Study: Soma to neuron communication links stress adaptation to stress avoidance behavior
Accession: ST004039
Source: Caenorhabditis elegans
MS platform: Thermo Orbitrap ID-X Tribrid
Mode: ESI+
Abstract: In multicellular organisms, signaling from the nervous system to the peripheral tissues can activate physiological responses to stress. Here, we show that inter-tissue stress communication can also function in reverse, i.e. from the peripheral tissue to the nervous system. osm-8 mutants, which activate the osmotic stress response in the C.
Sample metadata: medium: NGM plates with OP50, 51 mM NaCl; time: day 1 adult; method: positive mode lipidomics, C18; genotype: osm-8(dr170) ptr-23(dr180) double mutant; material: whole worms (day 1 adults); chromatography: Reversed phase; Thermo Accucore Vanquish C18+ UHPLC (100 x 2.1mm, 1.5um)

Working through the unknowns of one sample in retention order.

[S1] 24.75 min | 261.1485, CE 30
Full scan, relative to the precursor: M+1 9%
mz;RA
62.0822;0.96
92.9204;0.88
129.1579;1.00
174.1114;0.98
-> Ion formula C16H21O3+; adduct and structure open. Another ion of the same compound would help confirm this. Some main peaks are unassigned, so the spectrum may be mixed.

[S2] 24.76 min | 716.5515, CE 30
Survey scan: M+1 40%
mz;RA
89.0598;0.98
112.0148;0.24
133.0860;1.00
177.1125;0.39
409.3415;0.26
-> Tentatively CCCCCCCCCCCCCCOCCOCCOCCOCCOCCOCCOCCOCCOCCOCCOCCO or a related isomer (C36H74O12, [M+NH4]+). Confidence 0.51.
Annotated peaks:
  m/z 177.1125 C8H17O4+
  m/z 133.0860 C6H13O3+
  m/z 112.0148 C5H4O3+•
  m/z 89.0598 C4H9O2+

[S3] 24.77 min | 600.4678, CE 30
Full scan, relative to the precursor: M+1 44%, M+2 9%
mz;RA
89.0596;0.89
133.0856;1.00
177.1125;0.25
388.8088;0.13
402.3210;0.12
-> [M+NH4]+ of C30H62O10; probably Polidocanol, CCCCCCCCCCCCOCCOCCOCCOCCOCCOCCOCCOCCOCCO or a near isomer. Class: Organooxygen compounds. Confidence 0.82.
Annotated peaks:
  m/z 177.1125 C8H17O4+
  m/z 133.0856 C6H13O3+
  m/z 89.0596 C4H9O2+
Candidates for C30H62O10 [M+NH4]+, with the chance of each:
  Polidocanol, CCCCCCCCCCCCOCCOCCOCCOCCOCCOCCOCCOCCOCCO (0.82)
  something else (0.18)

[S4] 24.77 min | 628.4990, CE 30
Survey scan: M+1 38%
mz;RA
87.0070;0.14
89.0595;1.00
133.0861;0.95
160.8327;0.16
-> Tentatively CCCCCCCCCCCCCCOCCOCCOCCOCCOCCOCCOCCOCCOCCO or a related isomer (C32H66O10, [M+NH4]+). Confidence 0.51.
Annotated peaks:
  m/z 133.0861 C6H13O3+
  m/z 89.0595 C4H9O2+
  m/z 87.0070 C3H3O3+
Candidates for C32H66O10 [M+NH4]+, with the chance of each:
  CCCCCCCCCCCCCCOCCOCCOCCOCCOCCOCCOCCOCCOCCO (0.37)
  CCCCCCCCOCCOCCOCCOCCOCCOCCOCCOCCOCCOCCCCCC (0.07)
  CCCCCCCOCCOCCOCCOCCOCCOCCOCCOCCOCCOCCCCCCC (0.06)
  something else (0.50)

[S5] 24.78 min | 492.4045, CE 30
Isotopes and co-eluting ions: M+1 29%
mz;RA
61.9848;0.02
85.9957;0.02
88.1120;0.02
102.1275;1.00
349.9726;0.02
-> Ion formula probably C30H54NO4+. Confidence 0.84.
Annotated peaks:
  m/z 102.1275 C6H16N+

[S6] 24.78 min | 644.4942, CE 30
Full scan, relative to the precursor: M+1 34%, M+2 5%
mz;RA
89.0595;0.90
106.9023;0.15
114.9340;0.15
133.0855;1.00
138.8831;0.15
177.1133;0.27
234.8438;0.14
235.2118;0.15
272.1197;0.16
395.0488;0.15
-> Ion C32H70NO11+, likely [M+NH4]+ of C32H66O11; structure open. A better scan would help confirm this. Confidence 0.80.
Annotated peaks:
  m/z 133.0855 C6H13O3+
  m/z 89.0595 C4H9O2+
Candidates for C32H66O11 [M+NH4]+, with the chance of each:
  CCCCCCCCCCCCOCCOCCOCCOCCOCCOCCOCCOCCOCCOCCO (0.42)
  CCCCCCOCCOCCOCCOCCOCCOCCOCCOCCOCCOCCOCCCCCC (0.08)
  something else (0.50)

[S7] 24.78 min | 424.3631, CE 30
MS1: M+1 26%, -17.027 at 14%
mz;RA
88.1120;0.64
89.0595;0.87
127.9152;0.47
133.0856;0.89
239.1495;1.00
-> Ion formula C22H50NO6+; adduct and structure open. Class: Organooxygen compounds. Confidence 0.93.

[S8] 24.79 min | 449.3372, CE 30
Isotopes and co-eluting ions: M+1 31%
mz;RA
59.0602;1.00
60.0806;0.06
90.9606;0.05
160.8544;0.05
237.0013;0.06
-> Ion formula probably C26H45N2O4+. Confidence 0.51.
Annotated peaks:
  m/z 60.0806 C3H10N+
  m/z 59.0602 C2H7N2+

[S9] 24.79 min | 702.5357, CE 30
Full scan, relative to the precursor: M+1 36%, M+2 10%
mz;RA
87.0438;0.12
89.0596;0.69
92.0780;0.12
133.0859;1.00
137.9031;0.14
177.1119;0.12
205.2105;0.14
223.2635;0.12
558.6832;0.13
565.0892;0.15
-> Ion C35H76NO12+, likely [M+NH4]+ of C35H72O12; structure open. Confidence 0.78.
Annotated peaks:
  m/z 177.1119 C8H17O4+
  m/z 133.0859 C6H13O3+
  m/z 89.0596 C4H9O2+
  m/z 87.0438 C4H7O2+
Candidates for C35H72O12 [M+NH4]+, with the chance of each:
  CCCCCCCCCCCCCOCCOCCOCCOCCOCCOCCOCCOCCOCCOCCOCCO (0.49)
  CC(C)CCCCCCCCCCOCCOCCOCCOCCOCCOCCOCCOCCOCCOCCOCCO (0.03)
  something else (0.48)

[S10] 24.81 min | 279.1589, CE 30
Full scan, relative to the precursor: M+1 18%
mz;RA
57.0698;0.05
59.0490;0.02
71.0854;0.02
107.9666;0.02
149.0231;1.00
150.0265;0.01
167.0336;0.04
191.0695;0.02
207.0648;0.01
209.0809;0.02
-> Tentatively MEHP, CCCCC(CC)COC(=O)c1ccccc1C(=O)O (C16H22O4, [M+H]+). Class: Benzene and substituted derivatives. Confidence 0.66.
Annotated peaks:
  m/z 149.0231 C8H5O3+
  m/z 57.0698 C4H9+
Candidates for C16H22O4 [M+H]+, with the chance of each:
  MEHP, CCCCC(CC)COC(=O)c1ccccc1C(=O)O (0.66)
  Octyl hydrogen phthalate, CCCCCCCCOC(=O)c1ccccc1C(=O)O (0.04)
  something else (0.30)

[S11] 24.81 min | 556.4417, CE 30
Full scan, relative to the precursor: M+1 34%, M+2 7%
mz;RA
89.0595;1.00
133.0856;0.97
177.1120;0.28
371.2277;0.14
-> [M+NH4]+ of C28H58O9; probably Octaethylene glycol monododecyl ether, CCCCCCCCCCCCOCCOCCOCCOCCOCCOCCOCCOCCO or a near isomer. Class: Organooxygen compounds. Confidence 0.75.
Annotated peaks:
  m/z 371.2277 C16H35O9+
  m/z 177.1120 C8H17O4+
  m/z 133.0856 C6H13O3+
  m/z 89.0595 C4H9O2+
Candidates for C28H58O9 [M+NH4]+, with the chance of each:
  Octaethylene glycol monododecyl ether, CCCCCCCCCCCCOCCOCCOCCOCCOCCOCCOCCOCCO (0.75)
  something else (0.25)

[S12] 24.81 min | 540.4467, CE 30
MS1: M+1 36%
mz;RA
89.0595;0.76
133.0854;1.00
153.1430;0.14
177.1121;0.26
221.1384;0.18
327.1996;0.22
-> Tentatively CCCCCCCCCCCCCCOCCOCCOCCOCCOCCOCCOCCO or a related isomer (C28H58O8, [M+NH4]+). Confidence 0.59.
Candidates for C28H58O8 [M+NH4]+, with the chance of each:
  CCCCCCCCCCCCCCOCCOCCOCCOCCOCCOCCOCCO (0.59)
  something else (0.41)

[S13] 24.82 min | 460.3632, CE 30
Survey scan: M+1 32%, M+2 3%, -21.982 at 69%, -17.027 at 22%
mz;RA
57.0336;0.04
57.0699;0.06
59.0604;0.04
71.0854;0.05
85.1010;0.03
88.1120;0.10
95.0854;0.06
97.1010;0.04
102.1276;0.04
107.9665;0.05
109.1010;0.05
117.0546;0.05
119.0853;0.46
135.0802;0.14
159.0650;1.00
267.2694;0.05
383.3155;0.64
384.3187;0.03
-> Ion formula probably C25H50NO6+.
Annotated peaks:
  m/z 383.3155 C23H43O4+ (C2H7NO2 lost)
  m/z 159.0650 C7H11O4+
  m/z 135.0802 C9H11O+
  m/z 119.0853 C9H11+
  m/z 117.0546 C5H9O3+
  m/z 109.1010 C8H13+
  m/z 95.0854 C7H11+
  m/z 71.0854 C5H11+
  m/z 57.0699 C4H9+

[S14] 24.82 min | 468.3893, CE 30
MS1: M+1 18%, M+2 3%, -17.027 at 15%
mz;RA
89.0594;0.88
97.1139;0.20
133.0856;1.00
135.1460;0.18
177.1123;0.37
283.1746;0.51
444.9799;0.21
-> Ion C24H54NO7+, likely [M+NH4]+ of C24H50O7; structure open. Class: Organooxygen compounds. Confidence 0.87.
Annotated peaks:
  m/z 283.1746 C12H27O7+
Candidates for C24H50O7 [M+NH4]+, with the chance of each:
  Hexaethylene glycol monododecyl ether, CCCCCCCCCCCCOCCOCCOCCOCCOCCOCCO (0.15)
  CCCCCCCCCCC(C)OCCOCCOCCOCCOCCOCCO (in silico) (0.05)
  CCCCCCCC(CCCC)OCCOCCOCCOCCOCCOCCO (0.04)
  something else (0.76)

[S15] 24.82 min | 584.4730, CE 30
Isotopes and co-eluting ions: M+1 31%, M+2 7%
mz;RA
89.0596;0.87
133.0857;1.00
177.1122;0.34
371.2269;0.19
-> Tentatively CCCCCCCCCCCCCCOCCOCCOCCOCCOCCOCCOCCOCCO or a related isomer (C30H62O9, [M+NH4]+). Class: Organooxygen compounds. Confidence 0.60.
Annotated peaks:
  m/z 371.2269 C16H35O9+
  m/z 177.1122 C8H17O4+
  m/z 133.0857 C6H13O3+
  m/z 89.0596 C4H9O2+
Candidates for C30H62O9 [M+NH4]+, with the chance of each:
  CCCCCCCCCCCCCCOCCOCCOCCOCCOCCOCCOCCOCCO (0.60)
  something else (0.40)

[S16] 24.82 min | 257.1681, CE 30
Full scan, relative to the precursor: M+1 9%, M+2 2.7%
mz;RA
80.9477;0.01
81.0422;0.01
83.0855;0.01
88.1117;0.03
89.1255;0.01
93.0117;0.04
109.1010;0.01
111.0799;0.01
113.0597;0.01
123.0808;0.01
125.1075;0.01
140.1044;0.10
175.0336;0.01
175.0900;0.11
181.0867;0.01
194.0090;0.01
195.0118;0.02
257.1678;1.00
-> Ion C13H25N2OS+, likely [M+H]+ of C13H24N2OS; structure open. Confidence 0.70.
Annotated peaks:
  m/z 257.1678 C13H25N2OS+ precursor
  m/z 175.0900 C7H15N2OS+ (C6H10 lost)
  m/z 125.1075 C7H13N2+
  m/z 123.0808 C8H11O+
  m/z 111.0799 C7H11O+
  m/z 109.1010 C8H13+
  m/z 88.1117 C5H14N+
  m/z 83.0855 C6H11+

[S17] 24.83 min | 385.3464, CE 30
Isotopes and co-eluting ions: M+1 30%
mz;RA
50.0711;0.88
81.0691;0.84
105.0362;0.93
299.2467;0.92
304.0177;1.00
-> Ion formula probably C27H45O+. Some main peaks are unassigned, so the spectrum may be mixed.

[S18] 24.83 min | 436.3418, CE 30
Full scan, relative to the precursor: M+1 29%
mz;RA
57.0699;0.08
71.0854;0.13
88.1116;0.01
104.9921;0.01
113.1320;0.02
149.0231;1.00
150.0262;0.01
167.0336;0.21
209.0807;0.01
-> Ion C26H46NO4+, likely [M+NH4]+ of C26H42O4; structure open. Class: Benzene and substituted derivatives. Confidence 0.93.
Annotated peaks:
  m/z 167.0336 C8H7O4+
  m/z 149.0231 C8H5O3+
  m/z 71.0854 C5H11+
  m/z 57.0699 C4H9+
Candidates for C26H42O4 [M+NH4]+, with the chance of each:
  Dinonyl phthalate, CCCCCCCCCOC(=O)c1ccccc1C(=O)OCCCCCCCCC (0.11)
  Octyl decyl phthalate, CCCCCCCCCCOC(=O)c1ccccc1C(=O)OCCCCCCCC (0.05)
  1-O-heptyl 2-O-undecyl benzene-1,2-dicarboxylate, CCCCCCCCCCCOC(=O)c1ccccc1C(=O)OCCCCCCC (0.04)
  bis(2-ethylheptyl) benzene-1,2-dicarboxylate, CCCCCC(CC)COC(=O)c1ccccc1C(=O)OCC(CC)CCCCC (0.03)
  something else (0.77)

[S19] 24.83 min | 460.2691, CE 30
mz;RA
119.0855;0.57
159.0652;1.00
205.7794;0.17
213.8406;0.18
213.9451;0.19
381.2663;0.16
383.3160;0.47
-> Fragments with one fitting formula: 159.0652 C7H11O4+, 119.0855 C9H11+. The spectrum may be mixed.

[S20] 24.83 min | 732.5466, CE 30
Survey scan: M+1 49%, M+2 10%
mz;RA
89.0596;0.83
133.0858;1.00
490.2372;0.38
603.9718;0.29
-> Tentatively CCCCCCCCCCCCOCCOCCOCCOCCOCCOCCOCCOCCOCCOCCOCCOCCO or a related isomer (C36H74O13, [M+NH4]+). Confidence 0.51.
Annotated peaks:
  m/z 133.0858 C6H13O3+
  m/z 89.0596 C4H9O2+
Candidates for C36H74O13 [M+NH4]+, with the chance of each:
  CCCCCCCCCCCCOCCOCCOCCOCCOCCOCCOCCOCCOCCOCCOCCOCCO (0.37)
  CCCCCCOCCOCCOCCOCCOCCOCCOCCOCCOCCOCCOCCOCCOCCCCCC (0.04)
  CCCCCCCOCCOCCOCCOCCOCCOCCOCCOCCOCCOCCOCCOCCOCCCCC (0.03)
  something else (0.56)

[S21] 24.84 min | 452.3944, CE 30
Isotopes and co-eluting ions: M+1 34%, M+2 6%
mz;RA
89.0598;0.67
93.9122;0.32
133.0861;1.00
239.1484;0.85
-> Tentatively CCCCCCCCCCCCCCOCCOCCOCCOCCOCCO or a related isomer (C24H50O6, [M+NH4]+). Confidence 0.51.
Annotated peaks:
  m/z 239.1484 C10H23O6+
Candidates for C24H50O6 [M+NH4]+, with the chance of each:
  CCCCCCCCCCCCCCOCCOCCOCCOCCOCCO (0.39)
  something else (0.61)

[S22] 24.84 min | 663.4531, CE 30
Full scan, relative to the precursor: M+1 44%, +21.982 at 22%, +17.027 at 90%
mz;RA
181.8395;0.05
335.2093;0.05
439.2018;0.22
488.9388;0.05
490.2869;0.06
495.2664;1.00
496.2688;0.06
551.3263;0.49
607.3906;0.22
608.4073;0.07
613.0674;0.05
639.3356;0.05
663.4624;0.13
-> [M+H]+ of C42H63O4P, probably Tris(2,4-di-tert-butylphenyl)phosphate, CC(C)(C)c1ccc(OP(=O)(Oc2ccc(C(C)(C)C)cc2C(C)(C)C)Oc2ccc(C(C)(C)C)cc2C(C)(C)C)c(C(C)(C)C)c1. Class: Organic phosphoric acids and derivatives. Confidence 0.80.
Annotated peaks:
  m/z 607.3906 C38H56O4P+ (C4H8 lost)
  m/z 551.3263 C34H48O4P+
  m/z 495.2664 C30H40O4P+
  m/z 439.2018 C26H32O4P+
Candidates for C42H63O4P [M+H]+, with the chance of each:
  Tris(2,4-di-tert-butylphenyl)phosphate, CC(C)(C)c1ccc(OP(=O)(Oc2ccc(C(C)(C)C)cc2C(C)(C)C)Oc2ccc(C(C)(C)C)cc2C(C)(C)C)c(C(C)(C)C)c1 (0.80)
  something else (0.20)

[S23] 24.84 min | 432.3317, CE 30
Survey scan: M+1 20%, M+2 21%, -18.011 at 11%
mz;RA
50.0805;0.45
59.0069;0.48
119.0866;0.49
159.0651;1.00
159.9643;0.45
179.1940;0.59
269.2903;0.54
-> Ion formula probably C23H46NO6+. A better scan would help confirm this.

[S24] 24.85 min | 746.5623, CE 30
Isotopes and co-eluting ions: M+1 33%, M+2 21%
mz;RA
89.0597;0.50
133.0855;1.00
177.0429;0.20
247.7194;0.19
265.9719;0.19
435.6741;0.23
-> Ion C37H80NO13+, likely [M+NH4]+ of C37H76O13; structure open. Confidence 0.74.
Annotated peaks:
  m/z 133.0855 C6H13O3+
  m/z 89.0597 C4H9O2+
Candidates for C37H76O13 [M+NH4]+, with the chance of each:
  CCCCCCCCCCCCCOCCOCCOCCOCCOCCOCCOCCOCCOCCOCCOCCOCCO (0.14)
  something else (0.86)

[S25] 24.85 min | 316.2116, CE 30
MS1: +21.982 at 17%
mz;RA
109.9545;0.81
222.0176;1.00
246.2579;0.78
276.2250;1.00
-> Ion formula probably C16H30NO5+. Some main peaks are unassigned, so the spectrum may be mixed.
